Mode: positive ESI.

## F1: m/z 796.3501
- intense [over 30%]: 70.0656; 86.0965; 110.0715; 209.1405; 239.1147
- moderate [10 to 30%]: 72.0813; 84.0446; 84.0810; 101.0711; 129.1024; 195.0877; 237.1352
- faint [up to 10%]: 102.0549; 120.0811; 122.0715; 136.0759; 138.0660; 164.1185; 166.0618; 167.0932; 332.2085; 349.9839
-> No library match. No formula scored well. By mass alone: 167.0932 C7H11N4O+, 164.1185 C9H14N3+, 138.0660 C6H8N3O+, 136.0759 C8H10NO+, 129.1024 C6H13N2O+, 122.0715 C6H8N3+, 120.0811 C8H10N+, 110.0715 C5H8N3+, 102.0549 C4H8NO2+, 101.0711 C4H9N2O+, 86.0965 C5H12N+, 84.0810 C5H10N+, 84.0446 C4H6NO+, 72.0813 C4H10N+, 70.0656 C4H8N+. RT = 2.9 min

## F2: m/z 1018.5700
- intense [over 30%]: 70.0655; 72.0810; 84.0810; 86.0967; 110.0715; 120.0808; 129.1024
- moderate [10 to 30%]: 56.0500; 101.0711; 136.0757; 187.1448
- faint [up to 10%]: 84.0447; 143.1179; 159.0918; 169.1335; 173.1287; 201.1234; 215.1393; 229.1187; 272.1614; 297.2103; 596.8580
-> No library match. No formula scored well. By mass alone: 173.1287 C8H17N2O2+, 169.1335 C9H17N2O+, 159.0918 C10H11N2+, 143.1179 C7H15N2O+, 136.0757 C8H10NO+, 129.1024 C6H13N2O+, 120.0808 C8H10N+, 110.0715 C5H8N3+, 101.0711 C4H9N2O+, 86.0967 C5H12N+, 84.0810 C5H10N+, 84.0447 C4H6NO+, 72.0810 C4H10N+, 70.0655 C4H8N+, 56.0500 C3H6N+. RT = 4.1 min

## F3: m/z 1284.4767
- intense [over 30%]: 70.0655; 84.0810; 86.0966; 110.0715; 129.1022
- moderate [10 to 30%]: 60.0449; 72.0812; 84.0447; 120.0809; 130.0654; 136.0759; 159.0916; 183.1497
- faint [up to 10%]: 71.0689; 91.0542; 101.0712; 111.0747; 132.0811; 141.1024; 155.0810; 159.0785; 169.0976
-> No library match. No formula scored well. By mass alone: 169.0976 C8H13N2O2+, 159.0916 C10H11N2+, 141.1024 C7H13N2O+, 136.0759 C8H10NO+, 130.0654 C9H8N+, 129.1022 C6H13N2O+, 120.0809 C8H10N+, 110.0715 C5H8N3+, 101.0712 C4H9N2O+, 86.0966 C5H12N+, 84.0810 C5H10N+, 84.0447 C4H6NO+, 72.0812 C4H10N+, 70.0655 C4H8N+, 60.0449 C2H6NO+. RT = 4.5 min

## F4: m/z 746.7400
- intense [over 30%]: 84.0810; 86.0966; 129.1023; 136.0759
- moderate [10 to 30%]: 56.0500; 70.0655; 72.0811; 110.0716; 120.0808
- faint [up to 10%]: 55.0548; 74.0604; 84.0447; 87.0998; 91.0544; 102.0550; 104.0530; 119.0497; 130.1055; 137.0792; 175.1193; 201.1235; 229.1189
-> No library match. No formula scored well. By mass alone: 136.0759 C8H10NO+, 129.1023 C6H13N2O+, 120.0808 C8H10N+, 110.0716 C5H8N3+, 102.0550 C4H8NO2+, 91.0544 C7H7+, 86.0966 C5H12N+, 84.0810 C5H10N+, 84.0447 C4H6NO+, 74.0604 C3H8NO+, 72.0811 C4H10N+, 70.0655 C4H8N+, 56.0500 C3H6N+. RT = 4.4 min

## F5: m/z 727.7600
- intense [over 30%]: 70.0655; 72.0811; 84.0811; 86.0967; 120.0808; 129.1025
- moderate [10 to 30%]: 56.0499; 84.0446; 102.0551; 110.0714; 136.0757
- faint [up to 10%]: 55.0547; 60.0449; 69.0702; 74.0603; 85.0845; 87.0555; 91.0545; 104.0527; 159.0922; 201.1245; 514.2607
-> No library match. No formula scored well. By mass alone: 136.0757 C8H10NO+, 129.1025 C6H13N2O+, 120.0808 C8H10N+, 110.0714 C5H8N3+, 102.0551 C4H8NO2+, 87.0555 C3H7N2O+, 86.0967 C5H12N+, 84.0811 C5H10N+, 84.0446 C4H6NO+, 74.0603 C3H8NO+, 72.0811 C4H10N+, 70.0655 C4H8N+, 56.0499 C3H6N+, 55.0547 C4H7+. RT = 4.4 min

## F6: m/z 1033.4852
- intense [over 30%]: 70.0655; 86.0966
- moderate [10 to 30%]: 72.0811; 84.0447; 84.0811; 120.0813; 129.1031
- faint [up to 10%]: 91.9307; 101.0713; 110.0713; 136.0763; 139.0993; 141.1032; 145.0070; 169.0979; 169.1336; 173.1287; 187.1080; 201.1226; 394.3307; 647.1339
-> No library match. No formula scored well. By mass alone: 173.1287 C8H17N2O2+, 169.1336 C9H17N2O+, 136.0763 C8H10NO+, 120.0813 C8H10N+, 110.0713 C5H8N3+, 101.0713 C4H9N2O+, 86.0966 C5H12N+, 84.0811 C5H10N+, 84.0447 C4H6NO+, 72.0811 C4H10N+, 70.0655 C4H8N+. RT = 3.8 min

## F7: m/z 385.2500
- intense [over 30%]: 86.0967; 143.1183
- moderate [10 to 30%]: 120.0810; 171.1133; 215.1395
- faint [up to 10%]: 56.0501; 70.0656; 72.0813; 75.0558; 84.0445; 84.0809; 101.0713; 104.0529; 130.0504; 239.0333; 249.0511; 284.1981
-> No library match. Candidate ion formulas, none certain: C23H33N2O3+ (score 0.18, explains 85%). By mass alone: 171.1133 C8H15N2O2+, 143.1183 C7H15N2O+, 120.0810 C8H10N+, 86.0967 C5H12N+, 84.0809 C5H10N+, 75.0558 C2H7N2O+, 72.0813 C4H10N+, 70.0656 C4H8N+. RT = 3.4 min

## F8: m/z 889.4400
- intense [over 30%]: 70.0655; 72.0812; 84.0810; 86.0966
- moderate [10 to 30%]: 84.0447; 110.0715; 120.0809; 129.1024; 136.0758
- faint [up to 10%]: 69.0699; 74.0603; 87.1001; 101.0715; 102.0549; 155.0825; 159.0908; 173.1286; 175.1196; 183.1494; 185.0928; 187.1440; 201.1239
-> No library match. No formula scored well. By mass alone: 173.1286 C8H17N2O2+, 136.0758 C8H10NO+, 129.1024 C6H13N2O+, 120.0809 C8H10N+, 110.0715 C5H8N3+, 101.0715 C4H9N2O+, 86.0966 C5H12N+, 84.0810 C5H10N+, 84.0447 C4H6NO+, 74.0603 C3H8NO+, 72.0812 C4H10N+, 70.0655 C4H8N+. RT = 4.0 min

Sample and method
Source: Mus musculus
Mass spectrometer: Q Exactive
Run details: extract: methanol-water (1:1); material: colon; method: reverse phase C18, positive ESI, Q Exactive
Data set: ABX 3D Mouse Plates 1-16
